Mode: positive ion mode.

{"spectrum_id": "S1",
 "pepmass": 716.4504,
 "ions": [[184.0730, 22], [506.3611, 2, "C26H53NO6P+"], [513.8071, 1], [543.3448, 14, "C29H52O7P+"], [543.8463, 4], [698.4395, 1], [714.1561, 1], [716.4492, 100, "precursor"]]}
Annotation: Probably PS 31:3, C37H66NO10P, as [M+H]+. Retention 151 s.

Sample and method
Source: Mus musculus
Material: plasma
Treatment: maternal Western high-fat diet, no BPA
Time: 10 months
Dataset: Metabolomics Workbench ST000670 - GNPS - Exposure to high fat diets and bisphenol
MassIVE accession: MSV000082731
